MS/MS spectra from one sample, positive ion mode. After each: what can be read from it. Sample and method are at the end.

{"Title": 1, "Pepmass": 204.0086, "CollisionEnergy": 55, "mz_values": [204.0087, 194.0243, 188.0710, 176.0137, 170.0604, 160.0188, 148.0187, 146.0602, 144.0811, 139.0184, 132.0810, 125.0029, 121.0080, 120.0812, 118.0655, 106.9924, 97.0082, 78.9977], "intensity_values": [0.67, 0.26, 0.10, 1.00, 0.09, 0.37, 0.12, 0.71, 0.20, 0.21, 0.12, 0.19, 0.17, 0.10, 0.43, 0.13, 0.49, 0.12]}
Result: Mass differences fit CO to 176.0137, CO2 to 160.0188. RT 1.4 min.

{"Title": 2, "Pepmass": 185.0923, "CollisionEnergy": 55, "mz_values": [185.0922, 176.0137, 160.0188, 140.1072, 139.0184, 125.0713, 125.0028, 114.0917, 114.0554, 112.1126, 98.0606, 97.0082, 86.0971, 86.0607, 72.0452, 70.0659, 68.0503, 60.0452], "intensity_values": [0.26, 0.36, 0.13, 0.30, 0.14, 0.13, 0.17, 0.39, 0.22, 0.40, 0.22, 0.44, 1.00, 0.30, 0.48, 0.97, 0.14, 0.28], "annotation": ["precursor", "", "", "", "", "C6H9N2O+ (C2H4O2 lost)", "", "C6H12NO+ (C2HNO2 lost)", "C5H8NO2+ (C3H5NO lost)", "", "C5H8NO+ (C3H5NO2 lost)", "", "C5H12N+ (C3HNO3 lost)", "C4H8NO+ (C4H5NO2 lost)", "C3H6NO+ (C5H7NO2 lost)", "C4H8N+ (C4H5NO3 lost)", "C4H6N+ (C4H7NO3 lost)", "C2H6NO+ (C6H7NO2 lost)"]}
Result: Ion formula probably C8H13N2O3+. (p = 0.77) The spectrum may be mixed. RT 1.4 min.

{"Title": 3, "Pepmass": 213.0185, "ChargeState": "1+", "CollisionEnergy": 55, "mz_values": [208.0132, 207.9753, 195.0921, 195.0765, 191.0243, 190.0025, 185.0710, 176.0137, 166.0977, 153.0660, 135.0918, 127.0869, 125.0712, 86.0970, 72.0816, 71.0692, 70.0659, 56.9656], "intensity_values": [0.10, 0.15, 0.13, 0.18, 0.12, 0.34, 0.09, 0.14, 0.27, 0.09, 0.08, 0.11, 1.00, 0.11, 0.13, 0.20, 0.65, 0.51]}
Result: Not annotated. RT 1.4 min.

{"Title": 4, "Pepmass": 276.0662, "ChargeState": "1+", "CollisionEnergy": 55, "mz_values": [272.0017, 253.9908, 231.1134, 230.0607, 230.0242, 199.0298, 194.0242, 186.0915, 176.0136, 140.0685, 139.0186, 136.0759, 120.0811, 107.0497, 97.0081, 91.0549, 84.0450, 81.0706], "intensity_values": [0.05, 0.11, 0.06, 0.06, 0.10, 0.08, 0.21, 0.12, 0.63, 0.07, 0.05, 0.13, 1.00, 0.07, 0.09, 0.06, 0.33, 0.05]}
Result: Mass differences fit C2H6O to 230.0242. Small ions: 136.0759 C8H10NO+, 120.0811 C8H10N+, 107.0497 C7H7O+, 91.0549 C7H7+, 84.0450 C4H6NO+. Commonly read as 120.0811 (phenylalanine immonium), 84.0450 (glutamate or glutamine fragment), though other structures fit. Tentative formulas, best first: C17H10NO3+ 0.58. RT 1.4 min.

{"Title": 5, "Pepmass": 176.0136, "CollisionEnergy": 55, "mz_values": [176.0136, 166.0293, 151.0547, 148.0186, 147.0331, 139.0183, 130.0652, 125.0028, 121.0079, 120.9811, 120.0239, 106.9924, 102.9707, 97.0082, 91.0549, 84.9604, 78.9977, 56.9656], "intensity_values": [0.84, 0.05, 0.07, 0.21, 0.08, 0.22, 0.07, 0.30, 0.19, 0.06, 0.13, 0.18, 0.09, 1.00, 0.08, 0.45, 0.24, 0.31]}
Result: Mass differences fit CO to 148.0186. RT 1.4 min.

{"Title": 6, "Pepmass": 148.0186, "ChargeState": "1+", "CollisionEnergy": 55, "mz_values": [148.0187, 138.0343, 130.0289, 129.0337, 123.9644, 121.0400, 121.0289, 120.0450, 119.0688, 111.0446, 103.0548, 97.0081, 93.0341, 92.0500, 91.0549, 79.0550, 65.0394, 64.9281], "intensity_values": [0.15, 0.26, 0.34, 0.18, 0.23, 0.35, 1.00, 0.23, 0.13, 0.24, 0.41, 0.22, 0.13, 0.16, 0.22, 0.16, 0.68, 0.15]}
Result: No annotation. RT 1.4 min.

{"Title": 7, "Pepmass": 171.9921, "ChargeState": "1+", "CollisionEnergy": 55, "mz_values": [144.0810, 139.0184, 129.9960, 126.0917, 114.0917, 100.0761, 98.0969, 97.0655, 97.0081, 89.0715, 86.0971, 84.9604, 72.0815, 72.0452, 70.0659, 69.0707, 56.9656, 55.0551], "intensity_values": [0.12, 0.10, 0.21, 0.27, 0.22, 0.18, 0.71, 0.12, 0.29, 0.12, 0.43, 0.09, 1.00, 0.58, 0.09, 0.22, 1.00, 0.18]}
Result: Not annotated. The spectrum may be mixed. RT 1.4 min.

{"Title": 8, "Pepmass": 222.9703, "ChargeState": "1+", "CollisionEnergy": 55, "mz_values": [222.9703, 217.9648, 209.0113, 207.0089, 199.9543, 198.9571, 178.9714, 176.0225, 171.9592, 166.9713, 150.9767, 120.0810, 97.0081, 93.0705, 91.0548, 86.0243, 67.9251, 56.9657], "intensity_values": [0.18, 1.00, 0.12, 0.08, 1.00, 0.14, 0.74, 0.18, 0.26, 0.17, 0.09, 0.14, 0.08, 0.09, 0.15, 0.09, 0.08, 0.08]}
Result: Unknown. The spectrum may be mixed. RT 1.4 min.

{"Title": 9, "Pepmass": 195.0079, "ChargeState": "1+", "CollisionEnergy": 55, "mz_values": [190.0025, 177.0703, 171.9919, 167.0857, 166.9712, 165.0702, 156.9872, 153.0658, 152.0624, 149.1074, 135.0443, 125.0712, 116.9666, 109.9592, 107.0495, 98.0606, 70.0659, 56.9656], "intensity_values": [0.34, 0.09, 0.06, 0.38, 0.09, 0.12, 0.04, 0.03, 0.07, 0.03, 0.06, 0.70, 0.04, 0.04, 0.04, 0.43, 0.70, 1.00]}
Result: Unknown. The spectrum may be mixed. RT 1.4 min.

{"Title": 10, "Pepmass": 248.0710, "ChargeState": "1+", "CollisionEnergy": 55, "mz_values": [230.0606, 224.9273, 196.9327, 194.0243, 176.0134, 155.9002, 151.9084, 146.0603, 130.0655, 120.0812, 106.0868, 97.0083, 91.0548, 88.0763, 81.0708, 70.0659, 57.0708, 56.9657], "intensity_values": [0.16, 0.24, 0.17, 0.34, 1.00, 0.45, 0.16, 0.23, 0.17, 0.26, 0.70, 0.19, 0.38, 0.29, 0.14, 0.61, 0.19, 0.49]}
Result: Mass differences fit H2O to 230.0606. Small ions: 106.0868 C4H12NO2+, 91.0548 C7H7+, 88.0763 C4H10NO+, 70.0659 C4H8N+. Commonly read as 91.0548 (benzyl or tropylium), 70.0659 (proline immonium), though other structures fit. RT 1.4 min.

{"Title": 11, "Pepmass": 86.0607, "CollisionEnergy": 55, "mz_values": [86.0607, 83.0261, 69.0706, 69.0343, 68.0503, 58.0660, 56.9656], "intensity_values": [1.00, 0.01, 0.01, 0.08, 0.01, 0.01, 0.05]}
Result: Mass differences fit NH3 to 69.0343, H2O to 68.0503, CO to 58.0660. Small ions: 69.0343 C4H5O+. RT 1.5 min.

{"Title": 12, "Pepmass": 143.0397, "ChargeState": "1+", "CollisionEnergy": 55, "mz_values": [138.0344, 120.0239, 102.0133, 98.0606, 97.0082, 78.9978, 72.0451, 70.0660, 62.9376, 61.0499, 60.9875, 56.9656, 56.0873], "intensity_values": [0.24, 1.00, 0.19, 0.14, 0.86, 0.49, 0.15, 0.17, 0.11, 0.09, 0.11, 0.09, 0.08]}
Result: Small ions: 98.0606 C5H8NO+, 72.0451 C3H6NO+. RT 1.5 min.

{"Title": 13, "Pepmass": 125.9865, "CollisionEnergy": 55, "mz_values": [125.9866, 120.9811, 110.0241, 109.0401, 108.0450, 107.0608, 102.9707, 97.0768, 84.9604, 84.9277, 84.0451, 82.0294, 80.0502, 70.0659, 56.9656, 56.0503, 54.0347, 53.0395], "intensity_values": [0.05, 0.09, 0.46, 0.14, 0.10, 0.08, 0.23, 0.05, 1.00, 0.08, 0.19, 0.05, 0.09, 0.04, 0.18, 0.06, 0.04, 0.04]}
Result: No annotation. RT 1.5 min.

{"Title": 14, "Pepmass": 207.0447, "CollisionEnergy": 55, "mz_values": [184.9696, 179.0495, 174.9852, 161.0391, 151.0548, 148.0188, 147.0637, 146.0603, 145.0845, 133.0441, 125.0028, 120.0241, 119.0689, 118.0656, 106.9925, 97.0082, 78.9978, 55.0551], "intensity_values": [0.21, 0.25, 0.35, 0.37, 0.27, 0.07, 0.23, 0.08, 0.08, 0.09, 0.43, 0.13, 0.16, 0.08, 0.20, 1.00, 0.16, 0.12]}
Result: Mass differences fit CO to 179.0495, CH2O2 to 161.0391. Small ions: 146.0603 C9H8NO+, 118.0656 C8H8N+. RT 1.5 min.

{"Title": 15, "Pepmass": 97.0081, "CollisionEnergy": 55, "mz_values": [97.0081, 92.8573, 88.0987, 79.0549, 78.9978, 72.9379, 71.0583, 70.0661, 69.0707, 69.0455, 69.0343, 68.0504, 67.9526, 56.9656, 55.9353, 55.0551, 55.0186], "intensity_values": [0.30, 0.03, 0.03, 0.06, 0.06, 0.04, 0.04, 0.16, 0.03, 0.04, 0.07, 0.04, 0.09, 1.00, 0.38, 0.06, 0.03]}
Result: Likely inorganic or metal-containing ion. (p = 0.80). RT 1.5 min.

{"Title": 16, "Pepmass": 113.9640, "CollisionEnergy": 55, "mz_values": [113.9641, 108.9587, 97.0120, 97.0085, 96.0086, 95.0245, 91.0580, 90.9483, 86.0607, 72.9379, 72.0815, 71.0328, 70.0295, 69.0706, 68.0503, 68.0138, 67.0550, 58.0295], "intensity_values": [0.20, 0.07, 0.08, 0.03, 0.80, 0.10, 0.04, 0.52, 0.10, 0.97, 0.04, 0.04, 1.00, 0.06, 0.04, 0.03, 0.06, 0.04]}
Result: Reads as iron adduct ion (FeC2H4NO+). This scan alone may not settle the call. (p = 0.95). RT 1.5 min.

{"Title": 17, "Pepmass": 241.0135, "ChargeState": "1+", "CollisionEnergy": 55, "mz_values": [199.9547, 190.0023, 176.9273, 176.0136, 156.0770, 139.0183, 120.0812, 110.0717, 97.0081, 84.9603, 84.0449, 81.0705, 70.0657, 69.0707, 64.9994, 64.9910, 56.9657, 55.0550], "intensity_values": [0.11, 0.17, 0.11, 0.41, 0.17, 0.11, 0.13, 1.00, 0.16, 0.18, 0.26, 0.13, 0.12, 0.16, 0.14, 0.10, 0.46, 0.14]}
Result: Small ions: 84.0449 C4H6NO+. Commonly read as 84.0449 (glutamate or glutamine fragment), though other structures fit. RT 1.5 min.

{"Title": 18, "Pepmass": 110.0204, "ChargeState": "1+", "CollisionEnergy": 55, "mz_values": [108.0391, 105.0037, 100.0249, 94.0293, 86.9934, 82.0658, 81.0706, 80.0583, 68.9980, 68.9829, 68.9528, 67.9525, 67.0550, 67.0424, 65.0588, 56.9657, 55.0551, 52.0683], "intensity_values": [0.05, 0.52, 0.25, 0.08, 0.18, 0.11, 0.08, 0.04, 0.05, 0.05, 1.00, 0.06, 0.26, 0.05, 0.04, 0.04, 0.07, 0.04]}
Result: Unassigned. The spectrum may be mixed. RT 1.5 min.

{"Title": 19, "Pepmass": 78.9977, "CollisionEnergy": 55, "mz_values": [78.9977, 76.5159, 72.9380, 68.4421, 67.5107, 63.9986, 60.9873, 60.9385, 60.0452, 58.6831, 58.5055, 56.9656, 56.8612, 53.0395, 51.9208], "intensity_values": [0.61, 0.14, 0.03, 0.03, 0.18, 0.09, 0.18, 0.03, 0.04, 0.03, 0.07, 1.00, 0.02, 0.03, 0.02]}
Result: Likely inorganic or metal-containing ion. (p = 0.80). RT 1.5 min.

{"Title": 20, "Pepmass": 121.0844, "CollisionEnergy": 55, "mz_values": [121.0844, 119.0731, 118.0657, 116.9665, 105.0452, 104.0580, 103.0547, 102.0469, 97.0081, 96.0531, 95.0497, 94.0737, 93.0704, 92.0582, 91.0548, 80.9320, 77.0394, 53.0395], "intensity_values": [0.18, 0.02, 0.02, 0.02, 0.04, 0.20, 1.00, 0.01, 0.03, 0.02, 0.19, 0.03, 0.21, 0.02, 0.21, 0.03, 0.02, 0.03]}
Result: Ion formula C8H10N+; adduct and structure open. What was isolated is the M+1 isotope of that ion. (p = 0.94) The spectrum may be mixed. RT 1.6 min.

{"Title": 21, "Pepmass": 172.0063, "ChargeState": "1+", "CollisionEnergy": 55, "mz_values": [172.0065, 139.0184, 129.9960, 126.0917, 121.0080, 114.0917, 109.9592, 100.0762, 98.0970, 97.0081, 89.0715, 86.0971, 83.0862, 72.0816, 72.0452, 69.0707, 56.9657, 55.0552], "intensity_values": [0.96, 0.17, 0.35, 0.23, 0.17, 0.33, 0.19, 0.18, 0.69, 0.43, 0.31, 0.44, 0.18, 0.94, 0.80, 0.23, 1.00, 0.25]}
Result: Mass differences fit C2H2O to 129.9960. The spectrum may be mixed. RT 1.6 min.

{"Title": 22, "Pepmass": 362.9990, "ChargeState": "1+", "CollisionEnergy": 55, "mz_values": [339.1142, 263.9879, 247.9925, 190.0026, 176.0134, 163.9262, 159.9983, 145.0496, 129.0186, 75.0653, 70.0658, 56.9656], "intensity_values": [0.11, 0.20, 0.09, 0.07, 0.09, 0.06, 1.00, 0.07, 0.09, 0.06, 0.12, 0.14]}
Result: Small ions: 129.0186 C5H5O4+, 70.0658 C4H8N+. RT 1.6 min.

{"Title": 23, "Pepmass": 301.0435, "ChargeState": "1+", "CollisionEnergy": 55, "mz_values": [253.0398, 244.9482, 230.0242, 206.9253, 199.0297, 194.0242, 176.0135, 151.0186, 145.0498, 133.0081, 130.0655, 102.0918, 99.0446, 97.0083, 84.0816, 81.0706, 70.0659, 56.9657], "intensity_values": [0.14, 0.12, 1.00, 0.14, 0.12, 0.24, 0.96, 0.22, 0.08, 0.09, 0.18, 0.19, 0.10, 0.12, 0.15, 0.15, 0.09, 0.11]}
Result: Small ions: 99.0446 C5H7O2+, 84.0816 C5H10N+, 81.0706 C6H9+, 70.0659 C4H8N+. Commonly read as 84.0816 (lysine or pipecolate immonium), though other structures fit. The spectrum may be mixed. RT 1.6 min.

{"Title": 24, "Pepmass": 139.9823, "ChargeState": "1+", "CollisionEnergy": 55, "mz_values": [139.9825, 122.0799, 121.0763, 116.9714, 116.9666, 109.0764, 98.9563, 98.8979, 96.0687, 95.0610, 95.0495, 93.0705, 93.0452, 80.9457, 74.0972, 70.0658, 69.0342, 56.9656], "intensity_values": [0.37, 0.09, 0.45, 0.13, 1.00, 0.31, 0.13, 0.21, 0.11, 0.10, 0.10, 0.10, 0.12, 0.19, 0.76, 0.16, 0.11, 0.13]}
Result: No annotation. The spectrum may be mixed. RT 1.6 min.

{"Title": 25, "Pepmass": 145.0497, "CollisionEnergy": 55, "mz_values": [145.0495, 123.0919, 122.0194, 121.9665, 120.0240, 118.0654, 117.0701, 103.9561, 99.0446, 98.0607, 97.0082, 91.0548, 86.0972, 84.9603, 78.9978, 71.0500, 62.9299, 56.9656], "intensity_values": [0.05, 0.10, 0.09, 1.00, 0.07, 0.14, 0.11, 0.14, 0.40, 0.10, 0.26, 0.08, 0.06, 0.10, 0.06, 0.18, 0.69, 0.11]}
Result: Ion formula C6H9O4+; adduct and structure open. Some main peaks are unassigned, so the spectrum may be mixed. RT 1.6 min.

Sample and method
Source: Bacteroides thetaiotaomicron
Acquired on: Thermo Q-Exactive HF
Method: Fmoc-derivatization-LC-HRMS
Treatment: 13C-labelled inulin tracer
Time: 24 h
Material: microbial cells
Strain: ATCC 29148
Run details: sample source: Bacteroides thetaiotaomicron cells
Project: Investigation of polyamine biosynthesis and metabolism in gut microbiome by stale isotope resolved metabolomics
